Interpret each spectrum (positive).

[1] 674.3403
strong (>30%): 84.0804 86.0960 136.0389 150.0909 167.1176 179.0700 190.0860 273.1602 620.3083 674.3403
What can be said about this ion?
Precursor loses 3 H2O to 620.3083. By mass alone: 86.0960 C5H12N+, 84.0804 C5H10N+. Often a marker: 86.0960 (leucine or isoleucine immonium), 84.0804 (lysine or pipecolate immonium); isomers are possible. It comes off at 314 s.

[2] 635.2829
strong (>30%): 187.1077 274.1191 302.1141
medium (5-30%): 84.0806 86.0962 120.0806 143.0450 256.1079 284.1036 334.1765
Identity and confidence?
Tentative formulas, best first: C32H39N6O8+ (score 0.11, explains 100%). By mass alone: 143.0450 C5H7N2O3+, 120.0806 C8H10N+, 86.0962 C5H12N+, 84.0806 C5H10N+. Often a marker: 120.0806 (phenylalanine immonium), 84.0806 (lysine or pipecolate immonium); isomers are possible. It comes off at 315 s.

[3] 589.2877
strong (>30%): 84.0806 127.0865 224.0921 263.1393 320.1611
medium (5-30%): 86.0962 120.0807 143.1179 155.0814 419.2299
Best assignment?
Tentative formulas, best first: C29H41N4O9+ (score 0.21, explains 100%). By mass alone: 155.0814 C7H11N2O2+, 143.1179 C7H15N2O+, 127.0865 C6H11N2O+, 120.0807 C8H10N+, 86.0962 C5H12N+, 84.0806 C5H10N+. Often a marker: 84.0806 (lysine or pipecolate immonium); isomers are possible. It comes off at 314 s.

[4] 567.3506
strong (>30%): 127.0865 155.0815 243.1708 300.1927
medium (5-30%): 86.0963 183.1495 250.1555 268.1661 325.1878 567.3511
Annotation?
Likely formula C27H46N6O7 ([M+H]+, ion C27H47N6O7+). (p = 0.73). It comes off at 316 s.
Assigned peaks: 86.0963: C5H12N+; 127.0865: C6H11N2O+; 155.0815: C7H11N2O2+; 183.1495: C10H19N2O+; 243.1708: C12H23N2O3+; 250.1555: C13H20N3O2+; 268.1661: C13H22N3O3+; 300.1927: C14H26N3O4+; 325.1878: C15H25N4O4+; 567.3511: C27H47N6O7+ precursor

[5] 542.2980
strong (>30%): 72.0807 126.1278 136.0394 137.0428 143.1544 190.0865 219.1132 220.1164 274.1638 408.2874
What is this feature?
Likely formula C28H39N5O6 ([M+H]+, ion C28H40N5O6+). A better scan would help confirm this. (p = 0.72). It comes off at 315 s.
Assigned peaks: 72.0807: C4H10N+; 126.1278: C8H16N+; 136.0394: C7H6NO2+; 143.1544: C8H19N2+; 190.0865: C11H12NO2+; 219.1132: C12H15N2O2+

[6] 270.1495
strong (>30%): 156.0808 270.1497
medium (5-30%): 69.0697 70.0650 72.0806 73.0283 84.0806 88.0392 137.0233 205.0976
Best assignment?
Likely formula C17H20NO2 ([M]+, ion C17H20NO2+). (p = 0.77). It comes off at 314 s.
Assigned peaks: 69.0697: C5H9+; 70.0650: C4H8N+; 72.0806: C4H10N+; 73.0283: C3H5O2+; 84.0806: C5H10N+; 88.0392: C3H6NO2+; 156.0808: C11H10N+; 270.1497: C17H20NO2+ precursor
Possible structures for C17H20NO2 [M]+ (probability): O=C(O)CCCCC[n+]1ccc(-c2ccccc2)cc1 (in silico), p=0.16; something else, p=0.84

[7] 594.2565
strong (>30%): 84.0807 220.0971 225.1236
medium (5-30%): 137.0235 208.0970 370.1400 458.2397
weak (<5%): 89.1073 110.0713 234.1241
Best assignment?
Tentative composition C30H36N5O8+. (p = 0.51). It comes off at 314 s.
Assigned peaks: 84.0807: C5H10N+; 110.0713: C5H8N3+; 137.0235: C7H5O3+; 208.0970: C11H14NO3+; 220.0971: C12H14NO3+; 225.1236: C11H17N2O3+; 234.1241: C12H16N3O2+; 370.1400: C19H20N3O5+; 458.2397: C23H32N5O5+

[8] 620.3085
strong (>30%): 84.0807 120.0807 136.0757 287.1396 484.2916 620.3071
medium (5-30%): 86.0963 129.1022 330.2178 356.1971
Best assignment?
Likely formula C33H41N5O7 ([M+H]+, ion C33H42N5O7+). (p = 0.77). It comes off at 315 s.
Assigned peaks: 84.0807: C5H10N+; 86.0963: C5H12N+; 120.0807: C8H10N+; 129.1022: C6H13N2O+; 136.0757: C8H10NO+; 287.1396: C16H19N2O3+; 330.2178: C19H28N3O2+; 356.1971: C20H26N3O3+; 484.2916: C26H38N5O4+; 620.3071: C33H42N5O7+ precursor

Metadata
Organism or sample type: Burkholderia
Acquired on: Orbitrap ID-X
Preparation in this study: Culture extracts made by butanol extraction, XAD resin adsorption or methanol pellet extraction; non-targeted LC-MS/MS on an Orbitrap ID-X.
Sample: extract: butanol; medium: 2S4G; method: Orbitrap ID-X LC-MS/MS
Data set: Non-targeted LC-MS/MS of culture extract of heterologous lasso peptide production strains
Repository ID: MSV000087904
